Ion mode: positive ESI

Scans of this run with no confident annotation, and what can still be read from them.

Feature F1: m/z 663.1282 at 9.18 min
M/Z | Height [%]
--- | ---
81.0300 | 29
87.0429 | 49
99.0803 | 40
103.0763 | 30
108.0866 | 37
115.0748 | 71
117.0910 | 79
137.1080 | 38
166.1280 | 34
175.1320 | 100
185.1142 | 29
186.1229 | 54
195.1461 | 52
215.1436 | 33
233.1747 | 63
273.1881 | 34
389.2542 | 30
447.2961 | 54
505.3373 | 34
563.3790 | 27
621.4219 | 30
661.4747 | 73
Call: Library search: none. No confident formula. Small ions: 117.0910 C6H13O2+, 99.0803 C6H11O+.

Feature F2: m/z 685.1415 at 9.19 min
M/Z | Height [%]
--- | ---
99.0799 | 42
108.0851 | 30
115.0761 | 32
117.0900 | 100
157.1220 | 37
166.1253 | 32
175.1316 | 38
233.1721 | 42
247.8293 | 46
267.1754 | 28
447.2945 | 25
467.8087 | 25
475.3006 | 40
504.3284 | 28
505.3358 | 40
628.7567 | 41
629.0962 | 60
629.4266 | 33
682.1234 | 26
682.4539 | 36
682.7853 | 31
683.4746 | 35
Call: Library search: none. No confident formula. Small ions: 157.1220 C9H17O2+.

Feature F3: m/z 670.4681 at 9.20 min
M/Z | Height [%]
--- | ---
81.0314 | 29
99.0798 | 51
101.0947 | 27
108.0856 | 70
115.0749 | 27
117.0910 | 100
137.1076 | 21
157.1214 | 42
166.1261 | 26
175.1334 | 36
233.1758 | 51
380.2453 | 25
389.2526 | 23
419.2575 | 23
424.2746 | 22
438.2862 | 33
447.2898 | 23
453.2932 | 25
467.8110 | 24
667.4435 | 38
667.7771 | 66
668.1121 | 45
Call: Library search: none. No confident formula. Small ions: 137.1076 C8H13N2+, 117.0910 C6H13O2+, 115.0749 C6H11O2+.

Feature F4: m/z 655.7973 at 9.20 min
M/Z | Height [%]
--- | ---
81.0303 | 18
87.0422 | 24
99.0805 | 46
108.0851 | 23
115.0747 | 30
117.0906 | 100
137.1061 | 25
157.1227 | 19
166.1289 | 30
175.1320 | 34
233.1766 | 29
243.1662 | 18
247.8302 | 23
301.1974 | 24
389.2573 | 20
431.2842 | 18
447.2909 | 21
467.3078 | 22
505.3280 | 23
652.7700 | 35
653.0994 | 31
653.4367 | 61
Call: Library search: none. No confident formula. Small ions: 117.0906 C6H13O2+, 99.0805 C6H11O+.

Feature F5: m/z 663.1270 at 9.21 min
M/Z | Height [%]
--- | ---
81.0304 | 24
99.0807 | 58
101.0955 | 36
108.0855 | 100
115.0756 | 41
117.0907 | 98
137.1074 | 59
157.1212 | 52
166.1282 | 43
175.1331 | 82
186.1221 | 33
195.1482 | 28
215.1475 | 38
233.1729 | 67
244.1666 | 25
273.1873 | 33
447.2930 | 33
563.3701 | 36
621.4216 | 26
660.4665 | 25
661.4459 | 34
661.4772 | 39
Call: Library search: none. No confident formula. Small ions: 137.1074 C8H13N2+, 117.0907 C6H13O2+, 115.0756 C6H11O2+, 99.0807 C6H11O+.

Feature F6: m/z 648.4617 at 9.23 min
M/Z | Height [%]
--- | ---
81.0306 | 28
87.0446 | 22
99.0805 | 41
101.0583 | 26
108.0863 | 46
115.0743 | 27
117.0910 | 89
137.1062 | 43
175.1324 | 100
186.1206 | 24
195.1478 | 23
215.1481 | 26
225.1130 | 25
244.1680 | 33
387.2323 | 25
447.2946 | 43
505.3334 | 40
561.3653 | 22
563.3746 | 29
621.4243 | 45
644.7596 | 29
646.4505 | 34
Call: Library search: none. No confident formula. Small ions: 137.1062 C8H13N2+, 117.0910 C6H13O2+, 99.0805 C6H11O+.

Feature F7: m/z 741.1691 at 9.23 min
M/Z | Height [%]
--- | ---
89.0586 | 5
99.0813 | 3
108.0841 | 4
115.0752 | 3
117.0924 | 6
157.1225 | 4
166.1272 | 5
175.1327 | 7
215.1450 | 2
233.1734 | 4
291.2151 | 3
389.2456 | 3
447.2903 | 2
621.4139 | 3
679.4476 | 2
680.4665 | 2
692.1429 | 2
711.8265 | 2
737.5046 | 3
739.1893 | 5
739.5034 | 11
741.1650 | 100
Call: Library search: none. No confident formula. Small ions: 157.1225 C9H17O2+, 115.0752 C6H11O2+.

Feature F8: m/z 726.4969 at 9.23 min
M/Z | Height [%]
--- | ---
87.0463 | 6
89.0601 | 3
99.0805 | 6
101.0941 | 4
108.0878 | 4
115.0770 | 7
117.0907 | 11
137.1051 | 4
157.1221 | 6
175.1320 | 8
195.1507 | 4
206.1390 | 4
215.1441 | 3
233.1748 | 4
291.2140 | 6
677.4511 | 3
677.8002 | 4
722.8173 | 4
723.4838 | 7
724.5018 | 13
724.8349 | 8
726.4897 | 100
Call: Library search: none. No confident formula. Small ions: 157.1221 C9H17O2+, 117.0907 C6H13O2+, 99.0805 C6H11O+, 89.0601 C4H9O2+.
